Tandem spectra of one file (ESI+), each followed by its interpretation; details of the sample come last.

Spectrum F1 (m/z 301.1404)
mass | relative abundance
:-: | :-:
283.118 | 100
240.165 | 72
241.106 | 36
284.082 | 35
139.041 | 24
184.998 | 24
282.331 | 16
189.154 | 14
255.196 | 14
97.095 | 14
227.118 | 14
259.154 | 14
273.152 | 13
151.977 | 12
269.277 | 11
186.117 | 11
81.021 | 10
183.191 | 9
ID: Ion formula probably C16H22NaO4+. This scan alone may not settle the call. Some main peaks are unassigned, so the spectrum may be mixed. It comes off at 25.9 min.

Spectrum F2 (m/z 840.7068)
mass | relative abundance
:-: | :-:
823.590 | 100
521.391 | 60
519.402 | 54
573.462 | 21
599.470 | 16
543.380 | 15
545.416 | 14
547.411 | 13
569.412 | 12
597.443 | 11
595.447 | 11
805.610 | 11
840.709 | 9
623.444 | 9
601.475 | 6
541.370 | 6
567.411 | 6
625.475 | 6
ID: Ion formula probably C53H94NO6+. Some main peaks are unassigned, so the spectrum may be mixed. It comes off at 25.9 min.

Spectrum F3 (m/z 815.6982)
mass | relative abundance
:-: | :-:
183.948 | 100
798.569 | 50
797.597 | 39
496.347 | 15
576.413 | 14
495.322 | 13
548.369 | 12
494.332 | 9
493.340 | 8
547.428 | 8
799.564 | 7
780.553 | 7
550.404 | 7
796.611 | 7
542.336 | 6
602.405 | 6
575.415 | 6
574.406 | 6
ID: Ion formula probably C47H96N2O6P+. Some main peaks are unassigned, so the spectrum may be mixed. It comes off at 25.9 min.

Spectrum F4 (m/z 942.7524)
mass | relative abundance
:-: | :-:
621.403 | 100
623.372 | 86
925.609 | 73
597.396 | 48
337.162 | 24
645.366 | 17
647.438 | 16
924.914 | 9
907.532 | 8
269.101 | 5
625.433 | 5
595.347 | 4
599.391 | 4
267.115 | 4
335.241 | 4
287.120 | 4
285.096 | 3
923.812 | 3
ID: Ion formula probably C61H100NO6+. Some main peaks are unassigned, so the spectrum may be mixed. It comes off at 25.9 min.

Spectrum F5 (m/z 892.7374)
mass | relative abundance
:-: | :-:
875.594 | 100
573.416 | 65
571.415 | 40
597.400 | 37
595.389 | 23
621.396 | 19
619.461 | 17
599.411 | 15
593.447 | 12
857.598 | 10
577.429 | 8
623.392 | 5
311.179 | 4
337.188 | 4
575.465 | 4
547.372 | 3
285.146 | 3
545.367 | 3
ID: Ion formula probably C57H98NO6+. Some main peaks are unassigned, so the spectrum may be mixed. It comes off at 26.0 min.

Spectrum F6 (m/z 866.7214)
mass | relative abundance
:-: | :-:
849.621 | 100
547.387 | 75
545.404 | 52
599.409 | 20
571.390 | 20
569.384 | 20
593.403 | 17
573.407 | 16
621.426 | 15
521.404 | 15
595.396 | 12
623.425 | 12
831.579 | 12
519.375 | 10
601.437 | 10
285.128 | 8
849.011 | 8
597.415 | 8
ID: Ion formula probably C55H96NO6+. It comes off at 26.0 min.

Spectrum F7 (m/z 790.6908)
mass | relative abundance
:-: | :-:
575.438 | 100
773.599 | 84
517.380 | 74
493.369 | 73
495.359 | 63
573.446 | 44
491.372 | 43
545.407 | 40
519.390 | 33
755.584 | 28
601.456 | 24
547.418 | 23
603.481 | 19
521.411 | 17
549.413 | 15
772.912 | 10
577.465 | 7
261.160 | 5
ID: Ion formula probably C49H92NO6+. Some main peaks are unassigned, so the spectrum may be mixed. It comes off at 26.1 min.

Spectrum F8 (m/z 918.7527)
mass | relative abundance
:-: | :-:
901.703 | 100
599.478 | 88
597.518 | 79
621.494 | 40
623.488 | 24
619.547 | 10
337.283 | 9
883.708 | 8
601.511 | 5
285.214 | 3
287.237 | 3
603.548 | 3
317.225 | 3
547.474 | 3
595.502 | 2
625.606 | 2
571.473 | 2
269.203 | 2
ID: Ion formula probably C59H100NO6+. Some main peaks are unassigned, so the spectrum may be mixed. It comes off at 26.1 min.

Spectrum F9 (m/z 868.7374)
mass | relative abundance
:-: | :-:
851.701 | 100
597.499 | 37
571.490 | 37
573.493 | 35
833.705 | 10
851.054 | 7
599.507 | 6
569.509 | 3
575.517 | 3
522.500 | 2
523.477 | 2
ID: Ion formula C55H98NO6+; adduct and structure open. It comes off at 26.1 min.

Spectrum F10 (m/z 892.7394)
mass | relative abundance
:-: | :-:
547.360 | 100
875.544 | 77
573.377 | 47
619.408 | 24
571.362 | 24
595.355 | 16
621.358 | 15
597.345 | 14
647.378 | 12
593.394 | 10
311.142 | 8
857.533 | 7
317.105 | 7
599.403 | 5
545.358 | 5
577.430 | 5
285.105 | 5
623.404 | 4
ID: Ion formula probably C57H98NO6+. This scan alone may not settle the call. Some main peaks are unassigned, so the spectrum may be mixed. It comes off at 26.2 min.

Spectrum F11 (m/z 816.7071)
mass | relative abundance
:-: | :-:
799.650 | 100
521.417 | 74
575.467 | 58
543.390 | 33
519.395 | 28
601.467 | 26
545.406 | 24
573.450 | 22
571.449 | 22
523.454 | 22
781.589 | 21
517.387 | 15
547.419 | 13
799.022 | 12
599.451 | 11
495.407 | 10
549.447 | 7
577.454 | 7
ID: Ion formula probably C51H94NO6+. It comes off at 26.3 min.

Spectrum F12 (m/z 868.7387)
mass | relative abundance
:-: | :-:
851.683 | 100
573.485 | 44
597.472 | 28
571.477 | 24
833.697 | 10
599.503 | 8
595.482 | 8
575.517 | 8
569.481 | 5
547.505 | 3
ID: Ion formula C55H98NO6+; adduct and structure open. This scan alone may not settle the call. Some main peaks are unassigned, so the spectrum may be mixed. It comes off at 26.3 min.

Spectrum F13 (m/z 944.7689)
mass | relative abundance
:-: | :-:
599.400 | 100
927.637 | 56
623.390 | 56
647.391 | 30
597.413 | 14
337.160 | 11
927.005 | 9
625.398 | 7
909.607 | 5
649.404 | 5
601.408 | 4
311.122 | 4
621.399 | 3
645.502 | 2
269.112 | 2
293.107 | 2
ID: Ion formula probably C61H102NO6+. Some main peaks are unassigned, so the spectrum may be mixed. It comes off at 26.3 min.

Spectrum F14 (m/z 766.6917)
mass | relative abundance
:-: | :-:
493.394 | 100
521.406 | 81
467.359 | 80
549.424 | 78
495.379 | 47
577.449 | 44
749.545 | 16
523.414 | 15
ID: Ion formula C47H92NO6+; adduct and structure open. This scan alone may not settle the call. Some main peaks are unassigned, so the spectrum may be mixed. It comes off at 26.4 min.

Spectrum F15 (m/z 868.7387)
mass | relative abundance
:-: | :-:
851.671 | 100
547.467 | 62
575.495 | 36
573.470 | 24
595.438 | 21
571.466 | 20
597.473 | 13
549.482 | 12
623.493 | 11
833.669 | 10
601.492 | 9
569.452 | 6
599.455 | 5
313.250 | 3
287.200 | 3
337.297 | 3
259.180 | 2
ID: Ion formula probably C55H98NO6+. Some main peaks are unassigned, so the spectrum may be mixed. It comes off at 26.4 min.

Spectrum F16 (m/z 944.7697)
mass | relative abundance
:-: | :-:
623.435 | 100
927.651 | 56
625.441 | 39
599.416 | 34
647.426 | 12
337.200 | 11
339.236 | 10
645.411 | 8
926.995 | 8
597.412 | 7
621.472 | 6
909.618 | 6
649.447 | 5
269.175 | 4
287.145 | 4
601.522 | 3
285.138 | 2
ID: Ion formula probably C61H102NO6+. It comes off at 26.4 min.

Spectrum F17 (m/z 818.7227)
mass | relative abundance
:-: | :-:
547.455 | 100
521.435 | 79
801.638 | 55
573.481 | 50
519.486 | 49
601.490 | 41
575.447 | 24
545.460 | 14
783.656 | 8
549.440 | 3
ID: Ion formula C51H96NO6+; adduct and structure open. It comes off at 26.5 min.

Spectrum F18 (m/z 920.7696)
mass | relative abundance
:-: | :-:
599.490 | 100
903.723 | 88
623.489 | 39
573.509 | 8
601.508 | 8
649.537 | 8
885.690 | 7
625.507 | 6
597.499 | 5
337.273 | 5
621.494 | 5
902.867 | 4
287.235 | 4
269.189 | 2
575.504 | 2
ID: Ion formula probably C59H102NO6+. Class: Glycerolipids. It comes off at 26.5 min.
Annotated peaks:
  337.273 = C21H37O3+
  573.509 = C34H69O6+
  599.490 = C38H65NO4+•
  623.489 = C40H65NO4+•

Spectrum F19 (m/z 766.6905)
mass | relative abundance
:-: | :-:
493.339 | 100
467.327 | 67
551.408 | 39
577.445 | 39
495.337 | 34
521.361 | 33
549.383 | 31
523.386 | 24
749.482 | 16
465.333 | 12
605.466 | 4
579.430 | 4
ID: Ion formula C47H92NO6+; adduct and structure open. This scan alone may not settle the call. Some main peaks are unassigned, so the spectrum may be mixed. It comes off at 26.6 min.

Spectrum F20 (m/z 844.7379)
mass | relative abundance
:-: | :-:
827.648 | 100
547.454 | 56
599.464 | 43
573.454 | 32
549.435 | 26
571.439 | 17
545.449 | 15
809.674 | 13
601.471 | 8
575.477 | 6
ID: Ion formula probably C53H98NO6+. Some main peaks are unassigned, so the spectrum may be mixed. It comes off at 26.6 min.

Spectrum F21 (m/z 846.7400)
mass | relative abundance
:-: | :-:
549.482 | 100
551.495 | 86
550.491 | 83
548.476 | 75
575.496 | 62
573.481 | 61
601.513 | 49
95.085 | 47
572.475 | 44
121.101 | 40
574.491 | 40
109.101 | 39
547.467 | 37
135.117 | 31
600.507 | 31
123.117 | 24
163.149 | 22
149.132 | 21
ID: Fragments with one fitting formula: 163.149 C12H19+, 149.132 C11H17+, 135.117 C10H15+, 123.117 C9H15+, 121.101 C9H13+, 109.101 C8H13+, 95.085 C7H11+. It comes off at 26.7 min.

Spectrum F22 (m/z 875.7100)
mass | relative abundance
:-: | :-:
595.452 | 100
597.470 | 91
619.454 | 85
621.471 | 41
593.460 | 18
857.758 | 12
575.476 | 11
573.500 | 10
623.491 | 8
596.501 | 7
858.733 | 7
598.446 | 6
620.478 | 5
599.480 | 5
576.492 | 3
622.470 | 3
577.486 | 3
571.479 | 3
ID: Ion formula C55H96NaO6+; adduct and structure open. This scan alone may not settle the call. Some main peaks are unassigned, so the spectrum may be mixed. It comes off at 26.7 min.

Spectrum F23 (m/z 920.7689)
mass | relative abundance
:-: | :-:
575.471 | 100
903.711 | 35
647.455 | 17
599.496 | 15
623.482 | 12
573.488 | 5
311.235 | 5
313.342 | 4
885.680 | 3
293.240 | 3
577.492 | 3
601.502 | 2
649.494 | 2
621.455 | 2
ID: Ion formula probably C59H102NO6+. It comes off at 26.8 min.
Annotated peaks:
  573.488 = C37H65O4+
  575.471 = C39H61NO2+•

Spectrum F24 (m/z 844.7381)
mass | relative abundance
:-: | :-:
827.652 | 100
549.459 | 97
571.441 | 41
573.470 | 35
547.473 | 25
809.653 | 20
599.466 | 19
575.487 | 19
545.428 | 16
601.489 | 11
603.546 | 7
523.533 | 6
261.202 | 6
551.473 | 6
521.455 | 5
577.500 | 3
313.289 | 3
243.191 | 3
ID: Ion formula C53H98NO6+; adduct and structure open. Some main peaks are unassigned, so the spectrum may be mixed. It comes off at 26.8 min.

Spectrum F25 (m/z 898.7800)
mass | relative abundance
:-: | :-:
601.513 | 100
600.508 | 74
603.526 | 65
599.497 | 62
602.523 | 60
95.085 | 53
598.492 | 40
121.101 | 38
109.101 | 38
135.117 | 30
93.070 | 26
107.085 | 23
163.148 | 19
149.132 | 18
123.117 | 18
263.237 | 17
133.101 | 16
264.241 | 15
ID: Ion formula probably C57H102NO6+. What was isolated is the M+2 isotope of that ion. It comes off at 26.8 min.

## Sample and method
Acquired on: LTQ Velos ETD
Method: LC-MS/MS lipidomics, positive mode
Run type: pooled QC
Dataset: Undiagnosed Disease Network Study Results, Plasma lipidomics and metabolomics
